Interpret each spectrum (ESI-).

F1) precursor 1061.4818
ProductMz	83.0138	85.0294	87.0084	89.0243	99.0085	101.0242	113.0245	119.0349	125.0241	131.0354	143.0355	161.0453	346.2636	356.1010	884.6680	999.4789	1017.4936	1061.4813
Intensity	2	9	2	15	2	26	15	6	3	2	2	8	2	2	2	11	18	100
Ion C50H77O24-, likely [M-H]- of C50H78O24; structure open. Likely class: Steroids and steroid derivatives. Energy setting: 27.5.
Peak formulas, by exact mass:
- 83.0138: C4H3O2-
- 85.0294: C4H5O2-
- 87.0084: C3H3O3-
- 89.0243: C3H5O3-
- 99.0085: C4H3O3-
- 101.0242: C4H5O3-
- 113.0245: C5H5O3-
- 119.0349: C4H7O4-
- 125.0241: C6H5O3-
- 131.0354: C5H7O4-
- 143.0355: C6H7O4-
- 161.0453: C6H9O5-
- 999.4789: C49H75O21- (loss of CH2O3)
- 1017.4936: C49H77O22- (loss of CO2)
- 1061.4813: C50H77O24- (precursor)

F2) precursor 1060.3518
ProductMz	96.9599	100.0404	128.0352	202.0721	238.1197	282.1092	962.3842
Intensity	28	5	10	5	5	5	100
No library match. Formula: undetermined. Small ions: 128.0352 C5H6NO3-, 100.0404 C4H6NO2-. Energy setting: 27.5.

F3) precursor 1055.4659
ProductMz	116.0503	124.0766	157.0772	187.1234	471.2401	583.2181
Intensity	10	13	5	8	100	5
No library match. Formula: undetermined. Small ions: 157.0772 C10H9N2-, 124.0766 C7H10NO-, 116.0503 C8H6N-. Energy setting: 27.5.

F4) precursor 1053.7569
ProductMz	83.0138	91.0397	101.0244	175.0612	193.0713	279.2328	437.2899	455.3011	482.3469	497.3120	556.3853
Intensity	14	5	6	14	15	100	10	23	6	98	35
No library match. Formula: undetermined. Small ions: 101.0244 C4H5O3-, 83.0138 C4H3O2-. Energy setting: 27.5.

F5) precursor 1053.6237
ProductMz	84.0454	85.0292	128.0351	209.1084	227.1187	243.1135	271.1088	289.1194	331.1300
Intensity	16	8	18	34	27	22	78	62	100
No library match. Formula: undetermined. Small ions: 128.0351 C5H6NO3-, 85.0292 C4H5O2-, 84.0454 C4H6NO-. Energy setting: 27.5.

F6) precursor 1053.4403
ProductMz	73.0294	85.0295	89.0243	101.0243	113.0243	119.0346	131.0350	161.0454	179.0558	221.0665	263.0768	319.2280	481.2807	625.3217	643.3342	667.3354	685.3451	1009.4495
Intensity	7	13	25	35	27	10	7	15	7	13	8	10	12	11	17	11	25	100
Ion C47H73O26-, likely [M-H]- of C47H74O26; structure open. Energy setting: 27.5.
Peak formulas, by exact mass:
- 73.0294: C3H5O2-
- 85.0295: C4H5O2-
- 89.0243: C3H5O3-
- 101.0243: C4H5O3-
- 113.0243: C5H5O3-
- 119.0346: C4H7O4-
- 131.0350: C5H7O4-
- 161.0454: C6H9O5-
- 179.0558: C6H11O6-
- 221.0665: C8H13O7-
- 263.0768: C10H15O8-
- 319.2280: C20H31O3-
- 481.2807: C26H41O8-
- 643.3342: C32H51O13-
- 667.3354: C34H51O13-
- 685.3451: C34H53O14-
- 1009.4495: C46H73O24- (loss of CO2)

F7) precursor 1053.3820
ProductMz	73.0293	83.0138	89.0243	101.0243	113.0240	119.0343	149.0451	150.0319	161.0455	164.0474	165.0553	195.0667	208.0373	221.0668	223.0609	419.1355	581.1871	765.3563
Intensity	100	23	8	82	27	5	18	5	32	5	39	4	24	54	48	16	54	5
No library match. Formula: undetermined. Small ions: 101.0243 C4H5O3-, 89.0243 C3H5O3-, 83.0138 C4H3O2-, 73.0293 C3H5O2-. Energy setting: 27.5.

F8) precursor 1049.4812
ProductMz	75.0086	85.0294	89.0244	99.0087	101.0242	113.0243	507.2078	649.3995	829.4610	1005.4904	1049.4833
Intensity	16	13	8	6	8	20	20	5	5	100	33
Best ion formula, uncertain: C49H77O24-. Energy setting: 27.5.
Peak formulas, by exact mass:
- 75.0086: C2H3O3-
- 85.0294: C4H5O2-
- 89.0244: C3H5O3-
- 99.0087: C4H3O3-
- 101.0242: C4H5O3-
- 113.0243: C5H5O3-
- 507.2078: C22H35O13-
- 829.4610: C42H69O16-
- 1005.4904: C48H77O22- (loss of CO2)
- 1049.4833: C49H77O24- (precursor)

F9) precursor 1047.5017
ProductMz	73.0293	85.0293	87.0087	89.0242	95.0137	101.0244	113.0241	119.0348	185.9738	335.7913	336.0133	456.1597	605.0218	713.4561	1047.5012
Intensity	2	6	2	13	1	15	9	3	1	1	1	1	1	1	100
Ion C50H79O23-, likely [M-H]- of C50H80O23; structure open. Energy setting: 27.5.
Peak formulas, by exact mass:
- 73.0293: C3H5O2-
- 85.0293: C4H5O2-
- 87.0087: C3H3O3-
- 89.0242: C3H5O3-
- 95.0137: C5H3O2-
- 101.0244: C4H5O3-
- 113.0241: C5H5O3-
- 119.0348: C4H7O4-
- 1047.5012: C50H79O23- (precursor)

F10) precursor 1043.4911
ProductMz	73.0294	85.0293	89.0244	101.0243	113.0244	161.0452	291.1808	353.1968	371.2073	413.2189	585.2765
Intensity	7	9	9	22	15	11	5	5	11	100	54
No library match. Formula: undetermined. Small ions: 113.0244 C5H5O3-, 101.0243 C4H5O3-, 89.0244 C3H5O3-, 85.0293 C4H5O2-, 73.0294 C3H5O2-. Often a marker: 113.0244 (hexuronic acid or hexose fragment); isomers are possible. Energy setting: 27.5.

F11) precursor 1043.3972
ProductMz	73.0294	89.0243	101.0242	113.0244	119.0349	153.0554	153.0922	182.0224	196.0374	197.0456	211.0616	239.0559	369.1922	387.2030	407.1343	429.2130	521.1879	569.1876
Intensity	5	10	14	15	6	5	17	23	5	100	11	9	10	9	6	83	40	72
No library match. Formula: undetermined. Small ions: 113.0244 C5H5O3-, 101.0242 C4H5O3-, 89.0243 C3H5O3-. Energy setting: 27.5.

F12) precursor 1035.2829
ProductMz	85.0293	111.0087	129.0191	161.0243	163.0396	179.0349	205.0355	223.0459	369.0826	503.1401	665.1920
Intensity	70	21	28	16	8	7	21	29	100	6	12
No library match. Formula: undetermined. Small ions: 111.0087 C5H3O3-, 85.0293 C4H5O2-. Energy setting: 27.5.

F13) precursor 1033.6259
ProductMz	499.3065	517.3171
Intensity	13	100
Best ion formula, uncertain: C60H89O14-. Energy setting: 27.5.
Candidates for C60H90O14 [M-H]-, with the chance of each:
- CC1CCC2(C(=O)O)CCC3(C)C(=CCC4C5(C)CC(O)C(O)C(C)(C(=O)OC6C(O)CC7(C)C(CCC8(C)C7CC=C7C9C(C(=O)O)(CCC(C)C9(C)O)CCC78C)C6(CO)C(=O)O)C5CCC43C)C2C1(C)O 0.16
- other 0.84
Peak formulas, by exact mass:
- 499.3065: C30H43O6-
- 517.3171: C30H45O7-

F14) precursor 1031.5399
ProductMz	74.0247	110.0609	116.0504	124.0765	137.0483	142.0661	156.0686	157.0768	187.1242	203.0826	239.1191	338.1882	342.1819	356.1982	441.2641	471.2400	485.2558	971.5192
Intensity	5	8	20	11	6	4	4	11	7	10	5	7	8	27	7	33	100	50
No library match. Formula: undetermined. Precursor loses C2H4O2 to 971.5192. Small ions: 157.0768 C10H9N2-, 116.0504 C8H6N-, 110.0609 C6H8NO-. Energy setting: 27.5.

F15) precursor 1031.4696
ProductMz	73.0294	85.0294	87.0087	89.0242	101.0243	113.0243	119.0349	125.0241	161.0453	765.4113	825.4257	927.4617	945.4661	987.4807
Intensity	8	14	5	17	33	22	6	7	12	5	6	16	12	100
Best ion formula, uncertain: C49H75O23-. Energy setting: 27.5.
Peak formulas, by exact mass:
- 73.0294: C3H5O2-
- 85.0294: C4H5O2-
- 87.0087: C3H3O3-
- 89.0242: C3H5O3-
- 101.0243: C4H5O3-
- 113.0243: C5H5O3-
- 119.0349: C4H7O4-
- 125.0241: C6H5O3-
- 161.0453: C6H9O5-
- 765.4113: C33H65O19-
- 927.4617: C46H71O19-
- 987.4807: C48H75O21- (loss of CO2)

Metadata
Species named by the depositors: Selaginella moellendorffii
MS platform: Q Exactive
Title: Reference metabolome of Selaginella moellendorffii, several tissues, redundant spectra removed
